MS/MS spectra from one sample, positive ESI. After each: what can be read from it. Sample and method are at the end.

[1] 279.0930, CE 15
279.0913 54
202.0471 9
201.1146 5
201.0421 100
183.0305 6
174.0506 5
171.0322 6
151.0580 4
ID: Likely Triphenylphosphine oxide, O=P(c1ccccc1)(c1ccccc1)c1ccccc1 (C18H15OP, [M+H]+). Much of the strong signal is not assigned to this ion. RT 13.5 min.

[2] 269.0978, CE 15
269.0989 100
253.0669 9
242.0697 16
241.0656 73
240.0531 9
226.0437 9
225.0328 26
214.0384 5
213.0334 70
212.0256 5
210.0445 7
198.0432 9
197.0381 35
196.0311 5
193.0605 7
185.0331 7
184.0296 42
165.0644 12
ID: The ion is C17H17OS+. A better scan would help confirm this. Much of the strong signal is not assigned to this ion. RT 13.5 min.

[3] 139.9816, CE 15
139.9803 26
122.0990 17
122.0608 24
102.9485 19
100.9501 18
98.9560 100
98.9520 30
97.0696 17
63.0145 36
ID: Likely inorganic or metal-containing ion. A better scan would help confirm this. Estimated probability 0.78. RT 13.5 min.

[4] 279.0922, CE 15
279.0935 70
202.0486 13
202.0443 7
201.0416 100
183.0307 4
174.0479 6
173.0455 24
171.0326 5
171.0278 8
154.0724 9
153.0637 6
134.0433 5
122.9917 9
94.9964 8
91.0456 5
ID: The ion is C18H16OP+. Much of the strong signal is not assigned to this ion. RT 13.5 min.

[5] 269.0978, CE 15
269.0977 100 precursor
253.0659 7 C16H13OS+ (CH4 lost)
242.0704 12
242.0654 9
241.0661 88 C15H13OS+ (C2H4 lost)
240.0587 8
239.0501 7 C15H11OS+ (C2H6 lost)
238.0391 6
226.0411 24
225.0340 24 C14H9OS+ (C3H8 lost)
214.0378 9
213.0335 61 C13H9OS+ (C4H8 lost)
212.0228 7
197.0376 34
193.0640 6 C14H9O+ (C3H8S lost)
184.0284 35
165.0672 7
153.0647 7
ID: C17H16OS, seen as [M+H]+; assigned to 2,4-Diethyl-thioxanthen-9-one, CCc1cc(CC)c2sc3ccccc3c(=O)c2c1. Class: Benzothiophenes. A better scan would help confirm this. Estimated probability 0.93. RT 13.5 min.
Ranked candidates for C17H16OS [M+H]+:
- 2,4-Diethyl-thioxanthen-9-one, CCc1cc(CC)c2sc3ccccc3c(=O)c2c1: 0.93
- something else: 0.07

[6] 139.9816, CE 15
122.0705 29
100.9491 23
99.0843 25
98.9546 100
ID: Likely inorganic or metal-containing ion. A better scan would help confirm this. Estimated probability 0.78. RT 13.5 min.

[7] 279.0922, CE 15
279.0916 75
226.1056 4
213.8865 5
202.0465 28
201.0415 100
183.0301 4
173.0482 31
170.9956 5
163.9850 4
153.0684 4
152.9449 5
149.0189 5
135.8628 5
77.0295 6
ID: [M+H]+ of C18H15OP; best candidate, uncertain: Triphenylphosphine oxide, O=P(c1ccccc1)(c1ccccc1)c1ccccc1. Much of the strong signal is not assigned to this ion. RT 13.5 min.

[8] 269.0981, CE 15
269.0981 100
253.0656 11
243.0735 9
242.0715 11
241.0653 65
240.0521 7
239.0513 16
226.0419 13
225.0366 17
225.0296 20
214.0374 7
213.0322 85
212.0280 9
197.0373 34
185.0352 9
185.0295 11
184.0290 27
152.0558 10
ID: The ion is C17H17OS+. A better scan would help confirm this. RT 13.5 min.

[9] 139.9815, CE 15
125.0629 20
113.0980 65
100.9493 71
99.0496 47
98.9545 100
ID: Likely inorganic or metal-containing ion. A better scan would help confirm this. Estimated probability 0.78. RT 13.5 min.

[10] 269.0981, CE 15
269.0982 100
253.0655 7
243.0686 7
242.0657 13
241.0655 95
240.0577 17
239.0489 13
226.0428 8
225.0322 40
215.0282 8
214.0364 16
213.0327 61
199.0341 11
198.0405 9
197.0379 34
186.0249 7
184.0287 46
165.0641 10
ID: The ion is C17H17OS+. A better scan would help confirm this. Much of the strong signal is not assigned to this ion. RT 13.5 min.

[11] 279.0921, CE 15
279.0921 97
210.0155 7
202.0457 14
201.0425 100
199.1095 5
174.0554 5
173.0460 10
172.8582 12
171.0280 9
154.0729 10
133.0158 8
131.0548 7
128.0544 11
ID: [M+H]+ of C18H15OP; best candidate, uncertain: Triphenylphosphine oxide, O=P(c1ccccc1)(c1ccccc1)c1ccccc1. Much of the strong signal is not assigned to this ion. RT 13.5 min.

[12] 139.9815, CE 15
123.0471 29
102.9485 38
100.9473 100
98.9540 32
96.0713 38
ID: Likely inorganic or metal-containing ion. A better scan would help confirm this. Estimated probability 0.78. RT 13.5 min.

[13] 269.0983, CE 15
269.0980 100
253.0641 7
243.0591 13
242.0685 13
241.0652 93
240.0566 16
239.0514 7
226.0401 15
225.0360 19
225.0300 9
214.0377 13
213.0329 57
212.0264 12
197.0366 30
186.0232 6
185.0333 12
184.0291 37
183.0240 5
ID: The ion is C17H17OS+. A better scan would help confirm this. RT 13.5 min.

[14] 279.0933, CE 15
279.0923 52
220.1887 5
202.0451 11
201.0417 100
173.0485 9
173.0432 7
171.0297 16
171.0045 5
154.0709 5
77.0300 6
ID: The ion is C18H16OP+. A better scan would help confirm this. Much of the strong signal is not assigned to this ion. RT 13.5 min.

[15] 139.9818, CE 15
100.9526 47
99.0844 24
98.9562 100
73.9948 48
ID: Likely inorganic or metal-containing ion. A better scan would help confirm this. Estimated probability 0.78. RT 13.5 min.

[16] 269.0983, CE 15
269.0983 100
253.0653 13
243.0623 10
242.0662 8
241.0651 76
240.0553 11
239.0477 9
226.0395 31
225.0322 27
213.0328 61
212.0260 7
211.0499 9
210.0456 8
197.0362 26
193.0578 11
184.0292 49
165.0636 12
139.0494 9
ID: The ion is C17H17OS+. A better scan would help confirm this. Much of the strong signal is not assigned to this ion. RT 13.5 min.

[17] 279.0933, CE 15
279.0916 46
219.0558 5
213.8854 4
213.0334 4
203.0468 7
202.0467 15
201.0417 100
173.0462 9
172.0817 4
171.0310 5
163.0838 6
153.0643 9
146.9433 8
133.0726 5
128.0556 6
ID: The ion is C18H16OP+. Much of the strong signal is not assigned to this ion. RT 13.6 min.

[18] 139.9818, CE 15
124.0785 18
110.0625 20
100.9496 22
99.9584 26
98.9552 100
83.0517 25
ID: Likely inorganic or metal-containing ion. Estimated probability 0.80. RT 13.6 min.

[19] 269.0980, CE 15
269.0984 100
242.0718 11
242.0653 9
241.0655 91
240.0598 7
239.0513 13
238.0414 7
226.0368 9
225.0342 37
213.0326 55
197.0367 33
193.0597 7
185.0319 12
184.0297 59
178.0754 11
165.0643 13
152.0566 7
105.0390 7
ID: The ion is C17H17OS+. A better scan would help confirm this. RT 13.6 min.

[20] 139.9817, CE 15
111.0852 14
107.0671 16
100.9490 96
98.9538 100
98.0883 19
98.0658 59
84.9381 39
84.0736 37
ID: Likely inorganic or metal-containing ion. A better scan would help confirm this. Estimated probability 0.78. RT 13.6 min.

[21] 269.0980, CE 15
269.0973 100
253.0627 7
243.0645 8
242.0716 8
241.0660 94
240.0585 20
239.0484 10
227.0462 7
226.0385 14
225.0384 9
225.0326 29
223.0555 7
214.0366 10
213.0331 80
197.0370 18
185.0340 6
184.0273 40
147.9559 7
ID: The ion is C17H17OS+. A better scan would help confirm this. RT 13.6 min.

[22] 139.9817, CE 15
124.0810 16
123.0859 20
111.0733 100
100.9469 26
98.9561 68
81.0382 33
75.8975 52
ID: Likely inorganic or metal-containing ion. A better scan would help confirm this. Estimated probability 0.78. RT 13.6 min.

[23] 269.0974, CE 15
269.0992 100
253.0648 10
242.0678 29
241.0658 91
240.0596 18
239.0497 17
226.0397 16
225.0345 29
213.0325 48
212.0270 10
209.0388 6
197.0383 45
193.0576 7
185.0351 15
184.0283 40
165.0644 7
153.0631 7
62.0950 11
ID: The ion is C17H17OS+. A better scan would help confirm this. RT 13.6 min.

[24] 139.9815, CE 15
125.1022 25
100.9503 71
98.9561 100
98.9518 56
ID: Likely inorganic or metal-containing ion. A better scan would help confirm this. Estimated probability 0.78. RT 13.6 min.

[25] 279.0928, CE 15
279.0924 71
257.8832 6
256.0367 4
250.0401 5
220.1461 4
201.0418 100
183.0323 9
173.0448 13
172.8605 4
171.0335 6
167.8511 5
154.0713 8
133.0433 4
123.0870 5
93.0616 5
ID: The ion is C18H16OP+. Much of the strong signal is not assigned to this ion. RT 13.6 min.

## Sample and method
Instrument: Waters SYNAPT G2-S
